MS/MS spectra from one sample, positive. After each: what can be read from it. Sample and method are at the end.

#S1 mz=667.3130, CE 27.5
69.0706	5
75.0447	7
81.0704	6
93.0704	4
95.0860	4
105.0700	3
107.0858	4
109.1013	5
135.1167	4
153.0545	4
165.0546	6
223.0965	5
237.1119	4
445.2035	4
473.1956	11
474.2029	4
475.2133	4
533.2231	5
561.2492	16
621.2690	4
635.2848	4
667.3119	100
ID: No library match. No confident formula. By mass alone: 153.0545 C8H9O3+, 135.1167 C10H15+, 109.1013 C8H13+, 107.0858 C8H11+, 105.0700 C8H9+, 95.0860 C7H11+, 93.0704 C7H9+, 81.0704 C6H9+, 75.0447 C3H7O2+, 69.0706 C5H9+.

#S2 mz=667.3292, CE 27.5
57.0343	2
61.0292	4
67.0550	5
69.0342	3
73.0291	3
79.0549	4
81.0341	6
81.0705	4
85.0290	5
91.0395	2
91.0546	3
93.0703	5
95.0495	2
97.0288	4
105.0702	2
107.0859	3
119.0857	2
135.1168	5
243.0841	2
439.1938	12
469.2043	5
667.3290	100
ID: Likely formula C32H52O13 ([M+Na]+, ion C32H52NaO13+). Confidence 0.80.
Assigned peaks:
- 57.0343 C3H5O+
- 61.0292 C2H5O2+
- 67.0550 C5H7+
- 69.0342 C4H5O+
- 73.0291 C3H5O2+
- 79.0549 C6H7+
- 81.0341 C5H5O+
- 81.0705 C6H9+
- 85.0290 C4H5O2+
- 91.0395 C3H7O3+
- 91.0546 C7H7+
- 93.0703 C7H9+
- 95.0495 C6H7O+
- 97.0288 C5H5O2+
- 105.0702 C8H9+
- 107.0859 C8H11+
- 119.0857 C9H11+
- 135.1168 C10H15+
- 243.0841 C9H16NaO6+
- 439.1938 C20H32NaO9+
- 469.2043 C21H34NaO10+ (C11H18O3 lost)
- 667.3290 C32H52NaO13+ (precursor)

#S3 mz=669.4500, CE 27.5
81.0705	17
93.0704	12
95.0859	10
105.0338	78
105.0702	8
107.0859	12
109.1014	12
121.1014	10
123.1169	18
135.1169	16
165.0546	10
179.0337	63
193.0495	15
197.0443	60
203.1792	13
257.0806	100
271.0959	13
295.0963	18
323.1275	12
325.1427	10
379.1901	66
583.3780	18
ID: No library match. Candidate ion formulas, none certain: C44H61O5+ 0.60. If right, neutral C44H60O5, [M+H]+. Assuming C44H61O5+: fragment formulas: 583.3780 C39H51O4+, 379.1901 C24H27O4+, 325.1427 C20H21O4+, 323.1275 C20H19O4+, 295.0963 C18H15O4+, 271.0959 C16H15O4+, 257.0806 C15H13O4+, 203.1792 C15H23+, 197.0443 C9H9O5+, 193.0495 C10H9O4+, 179.0337 C9H7O4+, 165.0546 C9H9O3+, 135.1169 C10H15+, 123.1169 C9H15+, 121.1014 C9H13+, 109.1014 C8H13+, 107.0859 C8H11+, 105.0702 C8H9+, 105.0338 C7H5O+, 95.0859 C7H11+, 93.0704 C7H9+, 81.0705 C6H9+.

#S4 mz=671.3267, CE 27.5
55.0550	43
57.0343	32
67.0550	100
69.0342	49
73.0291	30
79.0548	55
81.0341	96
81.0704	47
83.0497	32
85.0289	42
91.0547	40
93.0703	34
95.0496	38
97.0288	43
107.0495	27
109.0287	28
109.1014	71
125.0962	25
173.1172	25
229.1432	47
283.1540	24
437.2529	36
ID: Ion formula probably C33H51O14+. Confidence 0.63.
Assigned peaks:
- 55.0550 C4H7+
- 57.0343 C3H5O+
- 67.0550 C5H7+
- 69.0342 C4H5O+
- 73.0291 C3H5O2+
- 79.0548 C6H7+
- 81.0341 C5H5O+
- 81.0704 C6H9+
- 83.0497 C5H7O+
- 85.0289 C4H5O2+
- 91.0547 C7H7+
- 93.0703 C7H9+
- 95.0496 C6H7O+
- 97.0288 C5H5O2+
- 107.0495 C7H7O+
- 109.0287 C6H5O2+
- 109.1014 C8H13+
- 125.0962 C8H13O+
- 173.1172 C9H17O3+
- 229.1432 C12H21O4+
- 283.1540 C15H23O5+
- 437.2529 C24H37O7+

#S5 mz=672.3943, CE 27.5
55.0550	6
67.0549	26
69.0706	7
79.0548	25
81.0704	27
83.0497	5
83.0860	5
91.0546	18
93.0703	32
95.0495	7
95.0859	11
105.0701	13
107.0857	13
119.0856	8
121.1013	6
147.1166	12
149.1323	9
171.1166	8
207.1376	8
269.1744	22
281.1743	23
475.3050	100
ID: Likely formula C34H54O12 ([M+NH4]+, ion C34H58NO12+). Confidence 0.87.
Assigned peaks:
- 55.0550 C4H7+
- 67.0549 C5H7+
- 69.0706 C5H9+
- 79.0548 C6H7+
- 81.0704 C6H9+
- 83.0497 C5H7O+
- 83.0860 C6H11+
- 91.0546 C7H7+
- 93.0703 C7H9+
- 95.0495 C6H7O+
- 95.0859 C7H11+
- 105.0701 C8H9+
- 107.0857 C8H11+
- 119.0856 C9H11+
- 121.1013 C9H13+
- 147.1166 C11H15+
- 149.1323 C11H17+
- 171.1166 C13H15+
- 207.1376 C13H19O2+
- 269.1744 C15H25O4+
- 281.1743 C16H25O4+
- 475.3050 C28H43O6+ (C6H15NO6 lost)

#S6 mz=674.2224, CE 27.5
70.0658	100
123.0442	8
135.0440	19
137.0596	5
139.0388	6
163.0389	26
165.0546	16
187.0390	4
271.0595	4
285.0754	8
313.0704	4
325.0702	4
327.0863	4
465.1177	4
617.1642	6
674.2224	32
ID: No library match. Candidate ion formulas, none certain: C36H36NO12+ 0.52. Assuming C36H36NO12+: peaks explained: 617.1642 C33H29O12+, 465.1177 C25H21O9+, 327.0863 C18H15O6+, 325.0702 C18H13O6+, 313.0704 C17H13O6+, 285.0754 C16H13O5+, 271.0595 C15H11O5+, 187.0390 C11H7O3+, 165.0546 C9H9O3+, 163.0389 C9H7O3+, 139.0388 C7H7O3+, 137.0596 C8H9O2+, 135.0440 C8H7O2+, 123.0442 C7H7O2+, 70.0658 C4H8N+.

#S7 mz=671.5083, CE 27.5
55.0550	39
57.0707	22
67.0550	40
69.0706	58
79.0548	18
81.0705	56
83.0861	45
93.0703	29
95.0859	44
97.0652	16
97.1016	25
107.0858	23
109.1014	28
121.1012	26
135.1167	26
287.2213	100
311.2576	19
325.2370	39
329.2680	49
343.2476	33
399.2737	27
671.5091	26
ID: Ion formula probably C38H71O9+. Confidence 0.77.
Assigned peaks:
- 55.0550 C4H7+
- 57.0707 C4H9+
- 67.0550 C5H7+
- 69.0706 C5H9+
- 79.0548 C6H7+
- 81.0705 C6H9+
- 83.0861 C6H11+
- 93.0703 C7H9+
- 95.0859 C7H11+
- 97.0652 C6H9O+
- 97.1016 C7H13+
- 107.0858 C8H11+
- 109.1014 C8H13+
- 121.1012 C9H13+
- 135.1167 C10H15+
- 287.2213 C16H31O4+
- 311.2576 C19H35O3+
- 325.2370 C19H33O4+
- 329.2680 C19H37O4+
- 343.2476 C19H35O5+
- 399.2737 C22H39O6+
- 671.5091 C38H71O9+ (precursor)

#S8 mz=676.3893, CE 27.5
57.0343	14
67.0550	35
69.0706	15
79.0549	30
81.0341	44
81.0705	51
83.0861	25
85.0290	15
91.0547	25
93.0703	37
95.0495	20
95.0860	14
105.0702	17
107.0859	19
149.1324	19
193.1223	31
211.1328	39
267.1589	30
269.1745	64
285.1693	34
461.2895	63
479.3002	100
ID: Likely formula C33H54O13 ([M+NH4]+, ion C33H58NO13+). Confidence 0.83.
Assigned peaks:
- 57.0343 C3H5O+
- 67.0550 C5H7+
- 69.0706 C5H9+
- 79.0549 C6H7+
- 81.0341 C5H5O+
- 81.0705 C6H9+
- 83.0861 C6H11+
- 85.0290 C4H5O2+
- 91.0547 C7H7+
- 93.0703 C7H9+
- 95.0495 C6H7O+
- 95.0860 C7H11+
- 105.0702 C8H9+
- 107.0859 C8H11+
- 149.1324 C11H17+
- 193.1223 C12H17O2+
- 211.1328 C12H19O3+
- 267.1589 C15H23O4+
- 269.1745 C15H25O4+
- 285.1693 C15H25O5+
- 479.3002 C27H43O7+ (C6H15NO6 lost)

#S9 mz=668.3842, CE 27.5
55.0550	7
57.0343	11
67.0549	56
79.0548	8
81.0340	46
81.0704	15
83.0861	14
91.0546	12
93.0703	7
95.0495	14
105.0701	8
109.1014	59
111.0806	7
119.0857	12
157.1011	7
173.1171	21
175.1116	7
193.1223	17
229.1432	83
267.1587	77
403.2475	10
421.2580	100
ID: Likely formula C31H54O14 ([M+NH4]+, ion C31H58NO14+). Confidence 0.76.
Assigned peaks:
- 55.0550 C4H7+
- 57.0343 C3H5O+
- 67.0549 C5H7+
- 79.0548 C6H7+
- 81.0340 C5H5O+
- 81.0704 C6H9+
- 83.0861 C6H11+
- 91.0546 C7H7+
- 93.0703 C7H9+
- 95.0495 C6H7O+
- 105.0701 C8H9+
- 109.1014 C8H13+
- 111.0806 C7H11O+
- 119.0857 C9H11+
- 157.1011 C12H13+
- 173.1171 C9H17O3+
- 175.1116 C12H15O+
- 193.1223 C12H17O2+
- 229.1432 C12H21O4+
- 267.1587 C15H23O4+

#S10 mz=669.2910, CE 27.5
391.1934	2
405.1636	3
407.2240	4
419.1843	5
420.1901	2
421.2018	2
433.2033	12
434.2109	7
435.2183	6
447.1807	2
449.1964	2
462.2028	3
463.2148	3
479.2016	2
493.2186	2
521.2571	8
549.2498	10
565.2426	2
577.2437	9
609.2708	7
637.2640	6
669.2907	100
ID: Ion formula probably C37H41N4O8+. Confidence 0.70.
Assigned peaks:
- 407.2240 C27H27N4+
- 434.2109 C30H28NO2+
- 462.2028 C26H28N3O5+
- 479.2016 C35H27O2+ (C2H14N4O6 lost)
- 565.2426 C30H35N3O8+•
- 577.2437 C34H33N4O5+ (C3H8O3 lost)
- 609.2708 C35H37N4O6+ (C2H4O2 lost)
- 637.2640 C36H37N4O7+ (CH4O lost)
- 669.2907 C37H41N4O8+ (precursor)

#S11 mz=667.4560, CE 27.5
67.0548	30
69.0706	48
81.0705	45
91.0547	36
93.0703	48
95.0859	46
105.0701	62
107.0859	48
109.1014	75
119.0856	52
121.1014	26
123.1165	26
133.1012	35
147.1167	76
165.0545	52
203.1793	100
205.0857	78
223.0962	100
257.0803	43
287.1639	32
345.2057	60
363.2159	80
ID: Ion formula probably C41H63O7+. Confidence 0.63.
Assigned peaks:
- 67.0548 C5H7+
- 69.0706 C5H9+
- 81.0705 C6H9+
- 91.0547 C7H7+
- 93.0703 C7H9+
- 95.0859 C7H11+
- 105.0701 C8H9+
- 107.0859 C8H11+
- 109.1014 C8H13+
- 119.0856 C9H11+
- 121.1014 C9H13+
- 123.1165 C9H15+
- 133.1012 C10H13+
- 147.1167 C11H15+
- 165.0545 C9H9O3+
- 203.1793 C15H23+
- 205.0857 C12H13O3+
- 223.0962 C12H15O4+
- 257.0803 C15H13O4+
- 287.1639 C18H23O3+
- 345.2057 C21H29O4+
- 363.2159 C21H31O5+

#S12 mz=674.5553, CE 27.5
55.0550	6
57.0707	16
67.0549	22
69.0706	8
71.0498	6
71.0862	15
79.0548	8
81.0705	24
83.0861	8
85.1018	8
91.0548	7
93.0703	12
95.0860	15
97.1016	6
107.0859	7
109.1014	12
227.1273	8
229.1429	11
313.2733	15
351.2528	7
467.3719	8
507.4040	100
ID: Likely formula C38H72O8 ([M+NH4]+, ion C38H76NO8+). Confidence 0.77.
Assigned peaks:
- 55.0550 C4H7+
- 57.0707 C4H9+
- 67.0549 C5H7+
- 69.0706 C5H9+
- 71.0498 C4H7O+
- 71.0862 C5H11+
- 79.0548 C6H7+
- 81.0705 C6H9+
- 83.0861 C6H11+
- 85.1018 C6H13+
- 91.0548 C7H7+
- 93.0703 C7H9+
- 95.0860 C7H11+
- 97.1016 C7H13+
- 107.0859 C8H11+
- 109.1014 C8H13+
- 227.1273 C12H19O4+
- 229.1429 C12H21O4+
- 313.2733 C19H37O3+
- 351.2528 C21H35O4+

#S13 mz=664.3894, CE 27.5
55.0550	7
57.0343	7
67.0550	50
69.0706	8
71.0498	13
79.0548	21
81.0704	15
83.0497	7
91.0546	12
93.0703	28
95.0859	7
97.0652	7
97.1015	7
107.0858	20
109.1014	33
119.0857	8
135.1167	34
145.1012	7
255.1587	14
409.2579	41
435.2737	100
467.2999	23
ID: Ion formula C32H58NO13+; adduct and structure open. Confidence 0.97.
Assigned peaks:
- 55.0550 C4H7+
- 57.0343 C3H5O+
- 67.0550 C5H7+
- 69.0706 C5H9+
- 71.0498 C4H7O+
- 79.0548 C6H7+
- 81.0704 C6H9+
- 83.0497 C5H7O+
- 91.0546 C7H7+
- 93.0703 C7H9+
- 95.0859 C7H11+
- 97.0652 C6H9O+
- 97.1015 C7H13+
- 107.0858 C8H11+
- 109.1014 C8H13+
- 119.0857 C9H11+
- 135.1167 C10H15+
- 145.1012 C11H13+
- 255.1587 C14H23O4+
- 409.2579 C23H37O6+
- 467.2999 C26H43O7+ (C6H15NO6 lost)

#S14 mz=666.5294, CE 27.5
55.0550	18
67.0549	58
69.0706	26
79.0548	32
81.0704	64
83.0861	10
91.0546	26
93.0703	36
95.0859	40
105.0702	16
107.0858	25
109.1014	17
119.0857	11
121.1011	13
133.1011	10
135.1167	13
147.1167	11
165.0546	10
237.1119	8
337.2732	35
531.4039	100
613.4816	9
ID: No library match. Candidate ion formulas, none certain: C39H72NO7+ 0.80. Assuming C39H72NO7+: assigned ions: 613.4816 C39H65O5+, 337.2732 C21H37O3+, 237.1119 C13H17O4+, 165.0546 C9H9O3+, 147.1167 C11H15+, 135.1167 C10H15+, 133.1011 C10H13+, 121.1011 C9H13+, 119.0857 C9H11+, 109.1014 C8H13+, 107.0858 C8H11+, 105.0702 C8H9+, 95.0859 C7H11+, 93.0703 C7H9+, 91.0546 C7H7+, 83.0861 C6H11+, 81.0704 C6H9+, 79.0548 C6H7+, 69.0706 C5H9+, 67.0549 C5H7+, 55.0550 C4H7+.

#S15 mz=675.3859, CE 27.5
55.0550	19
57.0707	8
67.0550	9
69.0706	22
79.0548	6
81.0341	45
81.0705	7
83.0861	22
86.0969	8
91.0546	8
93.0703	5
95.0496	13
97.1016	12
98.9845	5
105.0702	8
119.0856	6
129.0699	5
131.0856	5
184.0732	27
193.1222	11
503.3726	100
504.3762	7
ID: Ion formula probably C34H60O11P+.
Assigned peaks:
- 55.0550 C4H7+
- 57.0707 C4H9+
- 67.0550 C5H7+
- 69.0706 C5H9+
- 79.0548 C6H7+
- 81.0341 C5H5O+
- 81.0705 C6H9+
- 83.0861 C6H11+
- 91.0546 C7H7+
- 93.0703 C7H9+
- 95.0496 C6H7O+
- 97.1016 C7H13+
- 98.9845 H4O4P+
- 105.0702 C8H9+
- 119.0856 C9H11+
- 129.0699 C10H9+
- 131.0856 C10H11+
- 184.0732 C9H12O4+•
- 193.1222 C12H17O2+
- 503.3726 C31H51O5+ (C3H9O6P lost)

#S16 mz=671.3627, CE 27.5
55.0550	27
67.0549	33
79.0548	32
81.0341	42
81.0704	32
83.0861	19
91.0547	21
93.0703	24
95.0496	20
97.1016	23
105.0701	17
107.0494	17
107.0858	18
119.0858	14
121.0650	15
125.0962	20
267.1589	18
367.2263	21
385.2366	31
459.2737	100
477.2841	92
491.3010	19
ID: Likely formula C34H54O13 ([M+H]+, ion C34H55O13+). Confidence 0.76.
Assigned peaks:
- 55.0550 C4H7+
- 67.0549 C5H7+
- 79.0548 C6H7+
- 81.0341 C5H5O+
- 81.0704 C6H9+
- 83.0861 C6H11+
- 91.0547 C7H7+
- 93.0703 C7H9+
- 95.0496 C6H7O+
- 97.1016 C7H13+
- 105.0701 C8H9+
- 107.0494 C7H7O+
- 107.0858 C8H11+
- 119.0858 C9H11+
- 121.0650 C8H9O+
- 125.0962 C8H13O+
- 267.1589 C15H23O4+
- 367.2263 C24H31O3+
- 385.2366 C24H33O4+
- 459.2737 C27H39O6+
- 477.2841 C27H41O7+ (C7H14O6 lost)
- 491.3010 C28H43O7+ (C6H12O6 lost)

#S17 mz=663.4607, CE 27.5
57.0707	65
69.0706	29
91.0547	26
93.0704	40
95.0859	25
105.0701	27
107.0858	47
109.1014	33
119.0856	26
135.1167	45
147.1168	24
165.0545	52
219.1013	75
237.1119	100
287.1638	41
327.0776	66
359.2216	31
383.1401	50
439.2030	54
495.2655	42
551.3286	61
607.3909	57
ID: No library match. No confident formula. By mass alone: 147.1168 C11H15+, 135.1167 C10H15+, 119.0856 C9H11+, 109.1014 C8H13+, 107.0858 C8H11+, 105.0701 C8H9+, 95.0859 C7H11+, 93.0704 C7H9+, 91.0547 C7H7+, 69.0706 C5H9+. Often a marker: 91.0547 (benzyl or tropylium); isomers are possible.

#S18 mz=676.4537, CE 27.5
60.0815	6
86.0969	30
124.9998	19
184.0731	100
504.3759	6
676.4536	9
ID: Ion formula probably C35H67NO9P+.
Assigned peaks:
- 60.0815 C3H10N+
- 86.0969 C5H12N+
- 124.9998 C2H6O4P+
- 184.0731 C5H15NO4P+
- 676.4536 C35H67NO9P+ (precursor)

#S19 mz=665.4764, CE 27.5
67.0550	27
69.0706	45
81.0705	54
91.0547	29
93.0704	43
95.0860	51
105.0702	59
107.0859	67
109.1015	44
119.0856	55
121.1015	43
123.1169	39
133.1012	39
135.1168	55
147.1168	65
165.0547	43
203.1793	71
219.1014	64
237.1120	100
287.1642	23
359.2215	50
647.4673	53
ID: Likely formula C42H64O6 ([M+H]+, ion C42H65O6+). Confidence 0.73.
Assigned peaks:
- 67.0550 C5H7+
- 69.0706 C5H9+
- 81.0705 C6H9+
- 91.0547 C7H7+
- 93.0704 C7H9+
- 95.0860 C7H11+
- 105.0702 C8H9+
- 107.0859 C8H11+
- 109.1015 C8H13+
- 119.0856 C9H11+
- 121.1015 C9H13+
- 123.1169 C9H15+
- 133.1012 C10H13+
- 135.1168 C10H15+
- 147.1168 C11H15+
- 165.0547 C9H9O3+
- 203.1793 C15H23+
- 219.1014 C13H15O3+
- 237.1120 C13H17O4+
- 287.1642 C18H23O3+
- 359.2215 C22H31O4+
- 647.4673 C42H63O5+ (H2O lost)

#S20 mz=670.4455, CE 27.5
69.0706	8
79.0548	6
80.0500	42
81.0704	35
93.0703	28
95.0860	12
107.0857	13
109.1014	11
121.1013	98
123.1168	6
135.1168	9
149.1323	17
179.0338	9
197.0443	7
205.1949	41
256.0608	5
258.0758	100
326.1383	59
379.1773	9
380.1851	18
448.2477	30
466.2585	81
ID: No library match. Candidate ion formulas, none certain: C43H60NO5+ 0.47. By mass alone: 149.1323 C11H17+, 135.1168 C10H15+, 123.1168 C9H15+, 121.1013 C9H13+, 109.1014 C8H13+, 107.0857 C8H11+, 95.0860 C7H11+, 93.0703 C7H9+, 81.0704 C6H9+, 80.0500 C5H6N+, 79.0548 C6H7+, 69.0706 C5H9+.

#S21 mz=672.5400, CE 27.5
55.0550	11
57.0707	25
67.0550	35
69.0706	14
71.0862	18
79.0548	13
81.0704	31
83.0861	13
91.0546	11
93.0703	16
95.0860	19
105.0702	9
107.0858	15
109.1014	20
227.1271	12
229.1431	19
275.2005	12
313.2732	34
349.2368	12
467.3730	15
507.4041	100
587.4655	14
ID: Likely formula C38H70O8 ([M+NH4]+, ion C38H74NO8+). Confidence 0.89.
Assigned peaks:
- 55.0550 C4H7+
- 57.0707 C4H9+
- 67.0550 C5H7+
- 69.0706 C5H9+
- 71.0862 C5H11+
- 79.0548 C6H7+
- 81.0704 C6H9+
- 83.0861 C6H11+
- 91.0546 C7H7+
- 93.0703 C7H9+
- 95.0860 C7H11+
- 105.0702 C8H9+
- 107.0858 C8H11+
- 109.1014 C8H13+
- 227.1271 C12H19O4+
- 229.1431 C12H21O4+
- 275.2005 C18H27O2+
- 313.2732 C19H37O3+
- 349.2368 C21H33O4+
- 467.3730 C28H51O5+
- 587.4655 C37H63O5+ (CH11NO3 lost)

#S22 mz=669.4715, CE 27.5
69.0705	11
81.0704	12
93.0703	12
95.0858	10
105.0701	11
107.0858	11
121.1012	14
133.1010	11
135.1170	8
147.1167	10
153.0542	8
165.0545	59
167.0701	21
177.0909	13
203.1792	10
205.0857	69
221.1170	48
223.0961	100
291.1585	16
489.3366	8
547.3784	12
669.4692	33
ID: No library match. Candidate ion formulas, none certain: C41H65O7+ 0.79. If right, neutral C41H64O7, [M+H]+. Assuming C41H65O7+: fragments: 291.1585 C17H23O4+, 223.0961 C12H15O4+, 221.1170 C13H17O3+, 205.0857 C12H13O3+, 203.1792 C15H23+, 177.0909 C11H13O2+, 167.0701 C9H11O3+, 165.0545 C9H9O3+, 153.0542 C8H9O3+, 147.1167 C11H15+, 135.1170 C10H15+, 133.1010 C10H13+, 121.1012 C9H13+, 107.0858 C8H11+, 105.0701 C8H9+, 95.0858 C7H11+, 93.0703 C7H9+, 81.0704 C6H9+, 69.0705 C5H9+.

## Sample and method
Study organism: Hypericum longistylum
Mass spectrometer: Q Exactive
Dataset: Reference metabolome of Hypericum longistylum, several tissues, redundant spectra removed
